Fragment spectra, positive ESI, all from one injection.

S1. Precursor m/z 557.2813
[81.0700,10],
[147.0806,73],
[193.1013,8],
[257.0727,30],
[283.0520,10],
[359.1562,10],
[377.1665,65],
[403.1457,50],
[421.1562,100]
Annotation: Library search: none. Ranked ion formulas (unconfirmed): C34H38FN2O4+, score 0.62; C35H42O4P+, score 0.13; C25H41N4O10+, score 0.10. The first would be C34H37FN2O4 as [M+H]+. If C34H38FN2O4+: fragment formulas: 421.1562 C24H22FN2O4+, 403.1457 C24H20FN2O3+, 359.1562 C23H20FN2O+, 283.0520 C15H8FN2O3+, 257.0727 C14H10FN2O2+, 193.1013 C15H13+, 147.0806 C10H11O+, 81.0700 C6H9+.

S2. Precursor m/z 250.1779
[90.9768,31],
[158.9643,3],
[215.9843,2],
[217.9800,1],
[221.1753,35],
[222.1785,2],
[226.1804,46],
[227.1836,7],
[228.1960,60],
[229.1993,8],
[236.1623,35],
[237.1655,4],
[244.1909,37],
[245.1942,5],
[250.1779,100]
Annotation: Ion formula probably C13H25NNaO2+. Possibly formed in the source.

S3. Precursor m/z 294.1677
[248.1624,100] C13H23NNaO2+ (CH2O2 lost),
[266.1728,29] C13H25NNaO3+ (CO lost),
[294.1678,26] C14H25NNaO4+ (precursor)
Annotation: Composition C14H25NNaO4+; not identified further. Another ion of the same compound would help confirm this.

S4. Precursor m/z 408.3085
[81.0186,68] CH5O4+,
[94.0264,23] C3H5NNaO+,
[108.0421,6] C4H7NNaO+,
[113.0084,5],
[122.0577,5] C5H9NNaO+,
[136.0734,7] C6H11NNaO+,
[150.0891,9] C7H13NNaO+,
[164.1047,9] C8H15NNaO+,
[166.0840,3],
[178.1204,11] C9H17NNaO+,
[180.0996,4],
[192.1360,8] C10H19NNaO+,
[206.1516,12] C11H21NNaO+,
[220.1673,12] C12H23NNaO+ (C10H20O3 lost),
[221.1751,22] C11H25O4+ (C11H18NNa lost),
[222.1830,5] C12H25NNaO+ (C10H18O3 lost),
[236.1622,68] C12H23NNaO2+ (C10H20O2 lost),
[248.1625,6] C13H23NNaO2+ (C9H20O2 lost),
[250.1779,100] C13H25NNaO2+ (C9H18O2 lost),
[266.1727,30] C13H25NNaO3+ (C9H18O lost),
[294.1677,4],
[362.3028,18] C21H41NNaO2+ (CH2O2 lost)
Annotation: Ion formula probably C22H43NNaO4+. This scan alone may not settle the call.

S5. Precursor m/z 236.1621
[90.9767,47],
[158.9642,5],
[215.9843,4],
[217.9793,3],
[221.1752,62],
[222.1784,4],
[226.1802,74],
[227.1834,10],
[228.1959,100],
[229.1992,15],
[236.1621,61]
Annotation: Ion formula probably C12H23NNaO2+. Possibly formed in the source. Much of the strong signal is not assigned to this ion.

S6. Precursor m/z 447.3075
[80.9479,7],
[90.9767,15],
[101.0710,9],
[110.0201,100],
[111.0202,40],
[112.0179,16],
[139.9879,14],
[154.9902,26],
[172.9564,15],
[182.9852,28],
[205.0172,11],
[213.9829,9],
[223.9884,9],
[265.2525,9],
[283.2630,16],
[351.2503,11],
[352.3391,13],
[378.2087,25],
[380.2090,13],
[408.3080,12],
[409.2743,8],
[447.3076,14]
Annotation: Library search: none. No formula scored well.

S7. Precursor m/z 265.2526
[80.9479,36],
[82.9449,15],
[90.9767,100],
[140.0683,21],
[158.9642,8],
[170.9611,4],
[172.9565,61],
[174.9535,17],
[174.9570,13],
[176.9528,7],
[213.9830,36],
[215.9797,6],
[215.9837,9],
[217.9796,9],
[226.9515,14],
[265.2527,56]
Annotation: Composition C18H33O+; not identified further. This scan alone may not settle the call. Much of the strong signal is not assigned to this ion.

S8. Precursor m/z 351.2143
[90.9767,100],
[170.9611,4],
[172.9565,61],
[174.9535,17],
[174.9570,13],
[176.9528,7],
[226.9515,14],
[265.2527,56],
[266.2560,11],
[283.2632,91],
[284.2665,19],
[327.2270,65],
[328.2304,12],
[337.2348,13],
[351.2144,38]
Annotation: Composition C18H32NaO5+; not identified further. This scan alone may not settle the call. Much of the strong signal is not assigned to this ion.
